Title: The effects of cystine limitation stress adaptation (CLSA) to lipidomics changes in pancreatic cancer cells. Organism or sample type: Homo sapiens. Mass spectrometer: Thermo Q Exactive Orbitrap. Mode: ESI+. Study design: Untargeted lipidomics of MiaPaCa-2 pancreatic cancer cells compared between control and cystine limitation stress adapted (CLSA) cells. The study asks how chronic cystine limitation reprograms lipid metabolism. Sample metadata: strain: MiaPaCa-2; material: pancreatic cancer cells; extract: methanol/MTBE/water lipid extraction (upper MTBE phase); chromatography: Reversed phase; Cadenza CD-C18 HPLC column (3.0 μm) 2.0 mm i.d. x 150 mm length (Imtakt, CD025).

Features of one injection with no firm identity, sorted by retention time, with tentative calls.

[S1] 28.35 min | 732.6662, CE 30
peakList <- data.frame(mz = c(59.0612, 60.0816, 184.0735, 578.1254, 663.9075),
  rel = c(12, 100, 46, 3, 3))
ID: Low-mass fragments fit 60.0816 C3H10N+, 59.0612 C2H7N2+. No confident formula. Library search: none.

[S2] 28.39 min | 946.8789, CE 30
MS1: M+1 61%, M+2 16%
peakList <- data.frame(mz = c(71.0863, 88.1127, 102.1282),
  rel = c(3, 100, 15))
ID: Tentative composition C60H116NO6+.

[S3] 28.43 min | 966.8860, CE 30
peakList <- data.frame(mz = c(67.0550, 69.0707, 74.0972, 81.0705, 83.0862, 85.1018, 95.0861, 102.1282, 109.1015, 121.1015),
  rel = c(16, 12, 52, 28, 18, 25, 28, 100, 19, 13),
  annotation = c("C5H7+", "C5H9+", "C4H12N+", "C6H9+", "C6H11+", "C6H13+", "C7H11+", "C6H16N+", "C8H13+", "C9H13+"))
ID: Tentative composition C63H116NO5+. This ion alone may not settle the call.

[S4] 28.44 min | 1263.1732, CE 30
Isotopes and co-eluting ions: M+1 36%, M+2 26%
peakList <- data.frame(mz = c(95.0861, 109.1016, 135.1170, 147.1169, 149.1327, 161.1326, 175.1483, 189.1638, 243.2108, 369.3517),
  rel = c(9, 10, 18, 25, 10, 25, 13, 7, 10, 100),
  annotation = c("C7H11+", "C8H13+", "C10H15+", "C11H15+", "C11H17+", "C12H17+", "C13H19+", "C14H21+", "C18H27+", "C27H45+"))
ID: Likely the lipid CE 16:1 (C43H74O2, [2M+NH4]+). This ion alone may not settle the call.

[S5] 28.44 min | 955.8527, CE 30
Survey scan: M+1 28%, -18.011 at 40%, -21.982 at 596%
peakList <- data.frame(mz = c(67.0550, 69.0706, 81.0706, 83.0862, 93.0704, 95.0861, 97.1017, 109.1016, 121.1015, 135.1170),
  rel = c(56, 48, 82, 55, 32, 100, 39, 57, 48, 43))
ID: Tentative composition C61H112NO6+.

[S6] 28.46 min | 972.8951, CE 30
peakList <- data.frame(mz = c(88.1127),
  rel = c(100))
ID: Tentative composition C62H118NO6+. Likely class: Glycerolipids.

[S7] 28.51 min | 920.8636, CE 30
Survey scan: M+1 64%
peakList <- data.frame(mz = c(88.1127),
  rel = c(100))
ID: Tentative composition C58H114NO6+.

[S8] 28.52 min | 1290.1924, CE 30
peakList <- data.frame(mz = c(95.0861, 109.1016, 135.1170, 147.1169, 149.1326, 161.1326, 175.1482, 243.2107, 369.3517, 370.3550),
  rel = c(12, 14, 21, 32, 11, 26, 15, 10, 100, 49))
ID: Low-mass fragments fit 161.1326 C12H17+, 149.1326 C11H17+, 147.1169 C11H15+, 135.1170 C10H15+, 109.1016 C8H13+, 95.0861 C7H11+. No confident formula. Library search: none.
